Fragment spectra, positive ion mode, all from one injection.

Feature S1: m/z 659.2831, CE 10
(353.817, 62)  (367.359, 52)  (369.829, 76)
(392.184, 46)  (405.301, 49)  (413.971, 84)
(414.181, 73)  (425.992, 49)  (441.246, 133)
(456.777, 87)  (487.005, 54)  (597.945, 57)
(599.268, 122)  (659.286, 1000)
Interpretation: Best ion formula, uncertain: C29H48NaO15+. This scan alone may not settle the call. Eluted at 8.3 min.

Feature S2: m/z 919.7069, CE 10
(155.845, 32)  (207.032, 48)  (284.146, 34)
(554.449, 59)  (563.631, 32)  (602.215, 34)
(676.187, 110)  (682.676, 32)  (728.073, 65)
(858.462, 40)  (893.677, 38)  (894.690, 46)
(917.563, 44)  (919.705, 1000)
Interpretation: Best ion formula, uncertain: C57H100KO6+. This ion alone may not settle the call. Eluted at 8.2 min.

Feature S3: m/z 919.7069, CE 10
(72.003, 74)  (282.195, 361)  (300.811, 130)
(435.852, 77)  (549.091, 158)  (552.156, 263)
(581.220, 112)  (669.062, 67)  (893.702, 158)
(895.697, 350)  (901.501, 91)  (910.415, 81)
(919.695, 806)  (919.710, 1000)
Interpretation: Best ion formula, uncertain: C57H100KO6+. This ion alone may not settle the call. Eluted at 8.2 min.

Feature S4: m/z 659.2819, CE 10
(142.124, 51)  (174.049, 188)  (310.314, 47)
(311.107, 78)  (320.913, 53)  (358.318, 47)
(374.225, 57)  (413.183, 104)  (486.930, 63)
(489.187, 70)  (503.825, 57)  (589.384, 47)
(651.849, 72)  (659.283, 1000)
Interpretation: Best ion formula, uncertain: C29H48NaO15+. This scan alone may not settle the call. Eluted at 8.3 min.

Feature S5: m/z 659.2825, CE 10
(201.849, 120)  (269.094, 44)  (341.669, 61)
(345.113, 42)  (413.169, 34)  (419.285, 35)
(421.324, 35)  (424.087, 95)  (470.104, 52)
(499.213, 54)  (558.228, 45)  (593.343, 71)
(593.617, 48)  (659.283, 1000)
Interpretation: Best ion formula, uncertain: C29H48NaO15+. This scan alone may not settle the call. Eluted at 8.2 min.

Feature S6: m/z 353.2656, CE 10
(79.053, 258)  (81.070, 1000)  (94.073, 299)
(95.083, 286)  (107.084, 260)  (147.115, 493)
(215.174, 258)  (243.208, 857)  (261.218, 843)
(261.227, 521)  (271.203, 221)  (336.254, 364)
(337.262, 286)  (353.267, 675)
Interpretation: Best ion formula, uncertain: C21H37O4+. Much of the strong signal is not assigned to this ion. Eluted at 8.3 min.

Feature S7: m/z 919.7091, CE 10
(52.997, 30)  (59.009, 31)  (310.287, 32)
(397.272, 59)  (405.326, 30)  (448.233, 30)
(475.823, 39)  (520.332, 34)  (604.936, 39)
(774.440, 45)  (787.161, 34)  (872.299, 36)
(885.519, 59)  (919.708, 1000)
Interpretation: Best ion formula, uncertain: C57H100KO6+. This ion alone may not settle the call. Eluted at 8.2 min.

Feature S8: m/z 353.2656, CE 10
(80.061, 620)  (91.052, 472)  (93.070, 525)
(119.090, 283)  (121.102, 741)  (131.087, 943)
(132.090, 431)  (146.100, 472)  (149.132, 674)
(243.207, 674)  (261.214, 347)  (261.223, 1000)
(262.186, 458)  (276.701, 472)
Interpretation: Best ion formula, uncertain: C21H37O4+. Much of the strong signal is not assigned to this ion. Eluted at 8.3 min.

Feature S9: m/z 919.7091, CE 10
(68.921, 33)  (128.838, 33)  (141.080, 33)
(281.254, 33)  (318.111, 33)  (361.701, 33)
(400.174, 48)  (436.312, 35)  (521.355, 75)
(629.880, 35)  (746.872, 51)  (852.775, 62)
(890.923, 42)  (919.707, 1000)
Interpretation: Best ion formula, uncertain: C57H100KO6+. This ion alone may not settle the call. Eluted at 8.2 min.

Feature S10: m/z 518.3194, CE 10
(76.945, 63)  (76.994, 52)  (86.093, 115)
(125.000, 167)(C2H6O4P+)  (125.114, 108)  (184.072, 1000)(C5H15NO4P+)
(194.216, 56)  (198.024, 56)  (345.811, 96)
(401.306, 56)  (496.729, 56)  (500.312, 59)(C26H47NO6P+ (loss of H2O))
(518.315, 384)  (518.326, 150)(C26H49NO7P+ (precursor))
Interpretation: Best ion formula, uncertain: C26H49NO7P+. This scan alone may not settle the call. Estimated probability 0.87. Eluted at 8.2 min.

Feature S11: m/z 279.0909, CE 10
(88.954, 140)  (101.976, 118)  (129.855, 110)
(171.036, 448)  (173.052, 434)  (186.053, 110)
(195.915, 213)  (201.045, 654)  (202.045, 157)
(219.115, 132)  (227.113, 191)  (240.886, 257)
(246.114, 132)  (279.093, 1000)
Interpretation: Likely Triphenylphosphine oxide, O=P(c1ccccc1)(c1ccccc1)c1ccccc1 (C18H15OP, [M+H]+). Eluted at 8.2 min.

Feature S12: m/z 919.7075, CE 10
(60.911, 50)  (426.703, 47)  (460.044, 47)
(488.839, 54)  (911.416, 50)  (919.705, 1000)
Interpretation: Best ion formula, uncertain: C57H100KO6+. This ion alone may not settle the call. Eluted at 8.3 min.

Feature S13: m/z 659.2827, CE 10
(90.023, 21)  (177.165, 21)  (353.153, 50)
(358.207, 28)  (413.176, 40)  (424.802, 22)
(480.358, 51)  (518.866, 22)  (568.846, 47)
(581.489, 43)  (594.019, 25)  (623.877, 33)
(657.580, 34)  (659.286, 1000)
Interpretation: Best ion formula, uncertain: C29H48NaO15+. This scan alone may not settle the call. Eluted at 8.2 min.

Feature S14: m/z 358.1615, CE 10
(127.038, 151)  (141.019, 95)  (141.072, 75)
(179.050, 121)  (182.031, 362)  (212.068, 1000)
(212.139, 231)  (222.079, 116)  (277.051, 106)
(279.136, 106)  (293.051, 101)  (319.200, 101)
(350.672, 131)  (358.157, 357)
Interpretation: Likely multiply charged ion. This ion alone may not settle the call. Estimated probability 0.90. The spectrum may be mixed. Eluted at 8.3 min.

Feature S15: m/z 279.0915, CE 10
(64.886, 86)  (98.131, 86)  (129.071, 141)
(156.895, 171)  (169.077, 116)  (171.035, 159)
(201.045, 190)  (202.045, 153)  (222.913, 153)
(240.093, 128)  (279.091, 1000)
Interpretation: Tentatively Triphenylphosphine oxide, O=P(c1ccccc1)(c1ccccc1)c1ccccc1 (C18H15OP, [M+H]+). Eluted at 8.2 min.

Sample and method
MS platform: Waters SYNAPT G2-S
